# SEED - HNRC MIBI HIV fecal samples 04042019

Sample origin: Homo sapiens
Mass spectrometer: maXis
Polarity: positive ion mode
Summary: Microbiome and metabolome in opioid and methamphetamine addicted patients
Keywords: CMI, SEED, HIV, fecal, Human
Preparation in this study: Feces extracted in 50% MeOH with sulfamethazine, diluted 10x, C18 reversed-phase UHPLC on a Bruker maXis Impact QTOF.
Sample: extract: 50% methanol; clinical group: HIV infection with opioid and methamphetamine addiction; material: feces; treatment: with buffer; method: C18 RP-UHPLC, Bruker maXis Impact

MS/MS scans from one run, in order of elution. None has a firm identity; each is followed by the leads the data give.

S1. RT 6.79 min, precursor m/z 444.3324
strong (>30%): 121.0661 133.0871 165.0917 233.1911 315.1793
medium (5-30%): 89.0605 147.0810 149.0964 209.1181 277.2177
Tentatively CC(C)(C)CC(C)(C)c1ccc(OCCOCCOCCOCCOCCO)cc1 (C24H42O6, [M+NH4]+).
Peak formulas, by exact mass: m/z 233.1911 C16H25O+; m/z 209.1181 C12H17O3+; m/z 165.0917 C10H13O2+; m/z 149.0964 C10H13O+; m/z 147.0810 C10H11O+; m/z 121.0661 C8H9O+
Possible structures for C24H42O6 [M+NH4]+ (probability): CC(C)(C)CC(C)(C)c1ccc(OCCOCCOCCOCCOCCO)cc1: 67%; CCCCCC(C)(C)c1ccc(OCCOCCOCCOCCOCCO)cc1: 4%; not listed: 29%

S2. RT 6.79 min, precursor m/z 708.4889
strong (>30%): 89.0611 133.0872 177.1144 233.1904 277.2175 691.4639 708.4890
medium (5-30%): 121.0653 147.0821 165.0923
Neutral losses: NH3 to 691.4639. Fragments with one fitting formula: 165.0923 C10H13O2+, 121.0653 C8H9O+.

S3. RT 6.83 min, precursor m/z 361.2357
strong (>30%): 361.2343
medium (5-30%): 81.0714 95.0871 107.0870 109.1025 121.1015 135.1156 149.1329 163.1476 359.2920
Fragments with one fitting formula: 149.1329 C11H17+, 121.1015 C9H13+, 109.1025 C8H13+.

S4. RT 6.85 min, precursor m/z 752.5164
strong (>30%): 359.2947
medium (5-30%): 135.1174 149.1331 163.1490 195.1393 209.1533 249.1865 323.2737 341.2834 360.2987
The ion is C38H74NO13+. This scan alone may not settle the call.

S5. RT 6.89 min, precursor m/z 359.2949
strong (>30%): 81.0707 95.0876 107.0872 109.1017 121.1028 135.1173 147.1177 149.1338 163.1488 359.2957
Tentatively Lithocholic acid, CC(CCC(=O)O)C1CCC2C3CCC4CC(O)CCC4(C)C3CCC12C (C24H40O3, [M+H-H2O]+).
Peak formulas, by exact mass: m/z 359.2957 C24H39O2+ precursor; m/z 163.1488 C12H19+; m/z 149.1338 C11H17+; m/z 147.1177 C11H15+; m/z 135.1173 C10H15+; m/z 121.1028 C9H13+; m/z 109.1017 C8H13+; m/z 81.0707 C6H9+
Possible structures for C24H40O3 [M+H-H2O]+ (probability): Lithocholic acid, CC(CCC(=O)O)C1CCC2C3CCC4CC(O)CCC4(C)C3CCC12C: 60%; CC(CCC(=O)O)C1CCC2C3CCC4CCCC(O)C4(C)C3CCC12C: 4%; 7alpha-Hydroxy-5beta-cholan-24-oic Acid, CC(CCC(=O)O)C1CCC2C3C(O)CC4CCCCC4(C)C3CCC12C: 3%; not listed: 33%

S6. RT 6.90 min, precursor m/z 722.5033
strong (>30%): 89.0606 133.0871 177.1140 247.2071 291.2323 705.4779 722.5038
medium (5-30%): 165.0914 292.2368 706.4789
Neutral losses: NH3 to 705.4779. Fragments with one fitting formula: 89.0606 C4H9O2+.

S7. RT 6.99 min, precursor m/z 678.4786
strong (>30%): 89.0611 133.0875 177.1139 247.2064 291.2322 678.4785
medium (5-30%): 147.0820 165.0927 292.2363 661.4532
Tentatively CCCCCCCCCc1ccc(OCCOCCOCCOCCOCCOCCOCCOCCOCCOCCO)cc1 or a related isomer (C35H64O11, [M+NH4]+).
Peak formulas, by exact mass: m/z 678.4785 C35H68NO11+ precursor; m/z 661.4532 C35H65O11+ loss of NH3; m/z 247.2064 C17H27O+; m/z 177.1139 C8H17O4+; m/z 165.0927 C10H13O2+; m/z 147.0820 C10H11O+; m/z 89.0611 C4H9O2+
Possible structures for C35H64O11 [M+NH4]+ (probability): CCCCCCCCCc1ccc(OCCOCCOCCOCCOCCOCCOCCOCCOCCOCCO)cc1: 27%; CCCCCCC(C)(C)c1ccc(OCCOCCOCCOCCOCCOCCOCCOCCOCCOCCO)cc1: 16%; CC(C)CC(C)CC(C)c1ccc(OCCOCCOCCOCCOCCOCCOCCOCCOCCOCCO)cc1: 4%; not listed: 53%

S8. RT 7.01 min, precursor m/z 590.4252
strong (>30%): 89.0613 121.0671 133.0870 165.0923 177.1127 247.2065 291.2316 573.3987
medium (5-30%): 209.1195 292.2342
The ion is C31H60NO9+. This scan alone may not settle the call.

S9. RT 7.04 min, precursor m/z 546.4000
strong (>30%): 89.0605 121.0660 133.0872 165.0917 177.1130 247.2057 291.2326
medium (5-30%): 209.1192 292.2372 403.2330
Tentatively CCCCCCCCCc1ccc(OCCOCCOCCOCCOCCOCCOCCO)cc1 or a related isomer (C29H52O8, [M+NH4]+). Likely class: Benzene and substituted derivatives.
Peak formulas, by exact mass: m/z 291.2326 C19H31O2+; m/z 209.1192 C12H17O3+; m/z 165.0917 C10H13O2+; m/z 121.0660 C8H9O+
Possible structures for C29H52O8 [M+NH4]+ (probability): CCCCCCCCCc1ccc(OCCOCCOCCOCCOCCOCCOCCO)cc1: 22%; CCCCCCC(C)(C)c1ccc(OCCOCCOCCOCCOCCOCCOCCO)cc1: 18%; not listed: 60%

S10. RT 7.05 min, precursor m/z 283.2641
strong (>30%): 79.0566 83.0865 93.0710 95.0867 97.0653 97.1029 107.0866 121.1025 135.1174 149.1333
C18H35O2+; most likely C18H34O2 as [M+H]+. No structure assigned.
Peak formulas, by exact mass: m/z 149.1333 C11H17+; m/z 135.1174 C10H15+; m/z 121.1025 C9H13+; m/z 107.0866 C8H11+; m/z 97.0653 C6H9O+; m/z 95.0867 C7H11+; m/z 93.0710 C7H9+; m/z 83.0865 C6H11+

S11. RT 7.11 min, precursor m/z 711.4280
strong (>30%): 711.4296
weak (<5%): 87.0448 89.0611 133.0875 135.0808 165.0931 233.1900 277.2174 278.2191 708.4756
C36H64NaO12+; most likely C36H64O12 as [M+Na]+. No structure assigned. Another ion of the same compound would help confirm this.
Peak formulas, by exact mass: m/z 711.4296 C36H64NaO12+ precursor; m/z 277.2174 C18H29O2+; m/z 233.1900 C14H26NaO+; m/z 135.0808 C9H11O+; m/z 89.0611 C4H9O2+; m/z 87.0448 C4H7O2+

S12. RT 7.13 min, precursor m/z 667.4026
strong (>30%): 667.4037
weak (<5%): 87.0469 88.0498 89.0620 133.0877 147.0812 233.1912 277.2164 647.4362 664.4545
The ion is C34H60NaO11+. Another ion of the same compound would help confirm this.

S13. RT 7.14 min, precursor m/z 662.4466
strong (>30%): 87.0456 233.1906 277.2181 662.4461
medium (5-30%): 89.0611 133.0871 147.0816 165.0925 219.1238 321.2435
Fragments with one fitting formula: 165.0925 C10H13O2+.

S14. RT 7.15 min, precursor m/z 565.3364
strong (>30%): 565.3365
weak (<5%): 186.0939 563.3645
Best ion formula, uncertain: C29H50NaO9+. Another ion of the same compound would help confirm this.

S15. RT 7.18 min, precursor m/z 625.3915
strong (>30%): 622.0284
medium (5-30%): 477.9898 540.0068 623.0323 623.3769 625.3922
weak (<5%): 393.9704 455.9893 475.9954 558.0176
Best ion formula, uncertain: C32H58NaO10+. Another ion of the same compound would help confirm this. Much of the strong signal is not assigned to this ion.

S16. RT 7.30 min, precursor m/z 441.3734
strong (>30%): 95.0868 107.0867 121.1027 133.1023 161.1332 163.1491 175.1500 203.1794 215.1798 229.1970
The ion is C30H49O2+.
Peak formulas, by exact mass: m/z 229.1970 C17H25+; m/z 215.1798 C16H23+; m/z 175.1500 C13H19+; m/z 163.1491 C12H19+; m/z 161.1332 C12H17+; m/z 121.1027 C9H13+; m/z 107.0867 C8H11+; m/z 95.0868 C7H11+

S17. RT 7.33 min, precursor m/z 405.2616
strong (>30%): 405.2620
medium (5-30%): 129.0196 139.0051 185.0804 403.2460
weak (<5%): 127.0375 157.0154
C22H38NaO5+; most likely C22H38O5 as [M+Na]+. No structure assigned.

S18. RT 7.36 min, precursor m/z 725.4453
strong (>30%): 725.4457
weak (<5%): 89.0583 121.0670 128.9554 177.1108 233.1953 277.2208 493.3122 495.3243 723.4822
The ion is C37H66NaO12+. Another ion of the same compound would help confirm this.

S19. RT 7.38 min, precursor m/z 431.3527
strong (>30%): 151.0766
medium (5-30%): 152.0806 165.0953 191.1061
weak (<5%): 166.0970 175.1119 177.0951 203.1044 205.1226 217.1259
C28H47O3+; most likely C28H46O3 as [M+H]+. No structure assigned. Likely class: Prenol lipids. This scan alone may not settle the call.
Peak formulas, by exact mass: m/z 151.0766 C9H11O2+
Possible structures for C28H46O3 [M+H]+ (probability): Cc1c(O)cc2c(c1C)OC(C)(C(=O)CCC(C)CCCC(C)CCCC(C)C)CC2 (in silico): 7%; Cc1c(O)cc2c(c1C)OC(C)(CCCC(C)CCCC(C)CCCC(C)C)CC2=O: 4%; not listed: 89%

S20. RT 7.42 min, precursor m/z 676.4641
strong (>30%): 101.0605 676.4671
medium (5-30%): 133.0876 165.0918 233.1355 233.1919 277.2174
C35H66NO11+; most likely C35H62O11 as [M+NH4]+. No structure assigned. This scan alone may not settle the call.
Peak formulas, by exact mass: m/z 676.4671 C35H66NO11+ precursor; m/z 277.2174 C18H29O2+; m/z 233.1919 C16H25O+; m/z 165.0918 C10H13O2+; m/z 101.0605 C5H9O2+
Possible structures for C35H62O11 [M+NH4]+ (probability): CCC(=O)OCCOCCOCCOCCOCCOCCOCCOCCOCCOc1ccc(C(C)(C)CC(C)(C)C)cc1 (in silico): 10%; not listed: 90%

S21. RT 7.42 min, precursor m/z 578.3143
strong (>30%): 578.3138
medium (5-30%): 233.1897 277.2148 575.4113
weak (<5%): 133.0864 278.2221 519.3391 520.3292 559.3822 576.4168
Best ion formula, uncertain: C29H49NNaO7S+. Another ion of the same compound would help confirm this.
Peak formulas, by exact mass: m/z 578.3138 C29H49NNaO7S+ precursor; m/z 277.2148 C16H30NaO2+; m/z 233.1897 C14H26NaO+

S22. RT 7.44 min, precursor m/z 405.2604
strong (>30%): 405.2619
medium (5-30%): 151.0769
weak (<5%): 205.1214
Best ion formula, uncertain: C22H38NaO5+. This scan alone may not settle the call.
Peak formulas, by exact mass: m/z 405.2619 C22H38NaO5+ precursor; m/z 205.1214 C11H18NaO2+; m/z 151.0769 C9H11O2+
Possible structures for C22H38O5 [M+Na]+ (probability): misoprostol, CCCCC(C)(O)CC=CC1C(O)CC(=O)C1CCCCCCC(=O)OC: 17%; 4-(12-hydroxyoctadec-9-enoxy)-4-oxobut-2-enoic acid, CCCCCCC(O)CC=CCCCCCCCCOC(=O)C=CC(=O)O: 3%; not listed: 80%

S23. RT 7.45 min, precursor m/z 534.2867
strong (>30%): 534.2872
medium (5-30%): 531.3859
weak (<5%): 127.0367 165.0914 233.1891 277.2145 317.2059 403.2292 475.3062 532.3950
Best ion formula, uncertain: C27H45NNaO6S+. This scan alone may not settle the call.

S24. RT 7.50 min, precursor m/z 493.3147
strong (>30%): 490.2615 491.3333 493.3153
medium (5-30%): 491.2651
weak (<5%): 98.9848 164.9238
Best ion formula, uncertain: C26H46NaO7+. Another ion of the same compound would help confirm this.

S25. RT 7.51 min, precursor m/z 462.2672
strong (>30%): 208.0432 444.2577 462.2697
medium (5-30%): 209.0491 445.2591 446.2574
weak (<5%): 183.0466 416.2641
Neutral losses: H2O to 444.2577. Candidate ion formulas, none certain: C26H40NO4S+, score 0.58. If right, neutral C26H39NO4S, [M+H]+. If C26H40NO4S+: main product ions: 444.2577 C26H38NO3S+, 208.0432 C10H10NO2S+.

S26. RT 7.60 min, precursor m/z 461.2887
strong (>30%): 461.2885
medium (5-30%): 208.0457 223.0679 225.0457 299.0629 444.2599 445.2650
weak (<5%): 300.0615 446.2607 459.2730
Reads as siloxane background ion. This scan alone may not settle the call.

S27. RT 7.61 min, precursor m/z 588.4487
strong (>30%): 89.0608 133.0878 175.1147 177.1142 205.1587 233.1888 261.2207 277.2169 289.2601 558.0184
Best ion formula, uncertain: C32H62NO8+. This scan alone may not settle the call.

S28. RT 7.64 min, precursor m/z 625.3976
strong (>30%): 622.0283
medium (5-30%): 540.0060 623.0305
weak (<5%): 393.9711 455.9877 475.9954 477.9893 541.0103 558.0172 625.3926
Best ion formula, uncertain: C34H57O10+. This spectrum alone may not be enough to confirm it. Much of the strong signal is not assigned to this ion.

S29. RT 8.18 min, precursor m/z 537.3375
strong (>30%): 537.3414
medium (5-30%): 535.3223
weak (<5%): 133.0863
Reads as siloxane background ion. This scan alone may not settle the call.

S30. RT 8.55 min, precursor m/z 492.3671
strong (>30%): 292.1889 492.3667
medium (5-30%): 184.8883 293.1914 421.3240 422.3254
C27H51NNaO5+; most likely C27H51NO5 as [M+Na]+. No structure assigned.
Peak formulas, by exact mass: m/z 492.3667 C27H51NNaO5+ precursor; m/z 422.3254 C23H45NNaO4+ loss of C4H6O; m/z 292.1889 C15H27NNaO3+
